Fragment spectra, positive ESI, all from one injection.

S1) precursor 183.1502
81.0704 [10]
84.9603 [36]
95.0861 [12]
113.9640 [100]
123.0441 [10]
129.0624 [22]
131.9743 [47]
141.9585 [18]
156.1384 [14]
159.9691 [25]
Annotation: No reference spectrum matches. Formula: undetermined. Small ions: 156.1384 C9H18NO+, 95.0861 C7H11+, 81.0704 C6H9+. RT 4.5 min.

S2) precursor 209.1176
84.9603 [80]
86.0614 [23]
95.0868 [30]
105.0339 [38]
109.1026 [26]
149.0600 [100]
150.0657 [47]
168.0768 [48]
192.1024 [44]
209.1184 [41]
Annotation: The ion is C12H17O3+. This scan alone may not settle the call. RT 4.6 min.

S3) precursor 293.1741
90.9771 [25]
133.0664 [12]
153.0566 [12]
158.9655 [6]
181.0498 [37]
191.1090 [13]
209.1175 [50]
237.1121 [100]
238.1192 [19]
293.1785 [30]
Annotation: Best ion formula, uncertain: C17H25O4+. (p = 0.62). RT 4.7 min.
Peak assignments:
181.0498 C9H9O4+
209.1175 C12H17O3+
237.1121 C13H17O4+
293.1785 precursor

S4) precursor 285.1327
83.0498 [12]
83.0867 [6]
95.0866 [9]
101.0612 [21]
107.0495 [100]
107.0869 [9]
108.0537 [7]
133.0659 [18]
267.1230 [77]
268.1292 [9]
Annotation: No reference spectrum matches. Candidate ion formulas, none certain: C14H21O6+, score 0.92. The first would be C14H20O6 as [M+H]+. If C14H21O6+: fragment formulas: 267.1230 C14H19O5+, 133.0659 C9H9O+, 107.0495 C7H7O+, 95.0866 C7H11+, 83.0867 C6H11+, 83.0498 C5H7O+. Mass differences fit H2O to 267.1230. RT 4.7 min.

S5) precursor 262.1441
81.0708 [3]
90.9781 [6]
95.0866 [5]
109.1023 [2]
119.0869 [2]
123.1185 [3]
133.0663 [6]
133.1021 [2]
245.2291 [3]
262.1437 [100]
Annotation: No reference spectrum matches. Formula: undetermined. Mass differences fit C5H7NO3 to 133.1021. Small ions: 133.1021 C10H13+. RT 4.7 min.

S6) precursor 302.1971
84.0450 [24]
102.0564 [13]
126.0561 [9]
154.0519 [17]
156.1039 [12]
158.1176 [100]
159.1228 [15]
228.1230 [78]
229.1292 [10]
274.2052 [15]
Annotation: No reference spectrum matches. Candidate ion formulas, none certain: C15H28NO5+, score 0.15. Small ions: 158.1176 C8H16NO2+, 84.0450 C4H6NO+. Commonly read as 84.0450 (glutamate or glutamine fragment), though other structures fit. RT 4.7 min.

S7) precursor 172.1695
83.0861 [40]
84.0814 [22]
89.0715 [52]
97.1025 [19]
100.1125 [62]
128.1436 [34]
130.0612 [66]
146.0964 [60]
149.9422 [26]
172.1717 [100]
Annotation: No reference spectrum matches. Formula: undetermined. Small ions: 128.1436 C8H18N+, 100.1125 C6H14N+, 84.0814 C5H10N+, 83.0861 C6H11+. Commonly read as 84.0814 (lysine or pipecolate immonium), though other structures fit. RT 5.3 min.

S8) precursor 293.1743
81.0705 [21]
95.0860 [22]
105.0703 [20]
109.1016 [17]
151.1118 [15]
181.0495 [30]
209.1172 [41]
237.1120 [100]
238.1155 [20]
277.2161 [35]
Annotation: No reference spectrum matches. Formula: undetermined. Mass differences fit C4H8 to 237.1120. Small ions: 151.1118 C10H15O+, 109.1016 C8H13+, 105.0703 C8H9+, 95.0860 C7H11+, 81.0705 C6H9+. RT 5.4 min.

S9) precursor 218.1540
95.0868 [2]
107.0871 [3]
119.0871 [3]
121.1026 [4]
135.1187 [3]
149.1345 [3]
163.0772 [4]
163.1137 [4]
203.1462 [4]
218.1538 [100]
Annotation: Best ion formula, uncertain: C14H20NO+. RT 5.4 min.

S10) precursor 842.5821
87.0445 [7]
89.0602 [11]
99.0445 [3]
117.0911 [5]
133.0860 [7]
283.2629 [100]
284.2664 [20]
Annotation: Best ion formula, uncertain: C42H84NO15+. Another ion of the same compound would help confirm this. (p = 0.72). RT 5.8 min.
Peak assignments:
87.0445 C4H7O2+
89.0602 C4H9O2+
117.0911 C6H13O2+
133.0860 C6H13O3+
283.2629 C18H35O2+

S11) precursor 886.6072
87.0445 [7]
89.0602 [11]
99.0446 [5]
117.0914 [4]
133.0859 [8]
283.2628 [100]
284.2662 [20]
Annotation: Best ion formula, uncertain: C42H89NNaO16+. Another ion of the same compound would help confirm this. (p = 0.62). RT 5.8 min.
Peak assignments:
87.0445 C4H7O2+
89.0602 C4H9O2+
99.0446 C5H7O2+
117.0914 C6H13O2+
133.0859 C6H13O3+
283.2628 C18H35O2+

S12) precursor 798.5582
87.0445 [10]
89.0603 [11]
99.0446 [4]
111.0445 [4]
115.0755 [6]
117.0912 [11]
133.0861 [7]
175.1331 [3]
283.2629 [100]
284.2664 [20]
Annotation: Ion C40H80NO14+, likely [M+NH4]+ of C40H76O14; structure open. (p = 0.75). RT 5.8 min.
Possible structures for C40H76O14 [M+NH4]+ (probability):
CCCCCCCCCCCCCCCC(=O)OCCOCCOCCOCCOCCOCCOCCOCCOCCOC(=O)CCCCC(=O)O (0.17)
none of these (0.83)
Peak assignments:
87.0445 C4H7O2+
89.0603 C4H9O2+
111.0445 C6H7O2+
115.0755 C6H11O2+
117.0912 C6H13O2+
133.0861 C6H13O3+
283.2629 C18H35O2+

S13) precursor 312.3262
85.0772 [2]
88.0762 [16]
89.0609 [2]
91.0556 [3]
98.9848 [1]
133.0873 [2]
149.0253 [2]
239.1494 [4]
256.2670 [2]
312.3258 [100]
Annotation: Ion C20H42NO+, likely [M+H]+ of C20H41NO; structure open. RT 6.0 min.

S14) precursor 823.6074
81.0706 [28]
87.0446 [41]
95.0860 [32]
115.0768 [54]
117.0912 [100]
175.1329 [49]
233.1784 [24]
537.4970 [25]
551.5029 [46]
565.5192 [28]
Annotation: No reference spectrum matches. Formula: undetermined. Small ions: 117.0912 C6H13O2+, 95.0860 C7H11+, 87.0446 C4H7O2+, 81.0706 C6H9+. RT 6.9 min.

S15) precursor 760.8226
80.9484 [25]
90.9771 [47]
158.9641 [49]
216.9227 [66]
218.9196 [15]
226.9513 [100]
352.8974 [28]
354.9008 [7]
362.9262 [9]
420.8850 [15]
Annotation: Likely salt cluster ion: C10H10O20ClNa12+. (p = 0.74). RT 7.8 min.

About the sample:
Listed for the study as a whole: Homo sapiens, environmental samples
Mass spectrometer: Orbitrap (Q-Exactive)
Study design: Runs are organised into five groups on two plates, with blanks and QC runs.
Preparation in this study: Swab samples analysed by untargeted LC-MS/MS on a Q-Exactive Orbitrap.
Material: swab
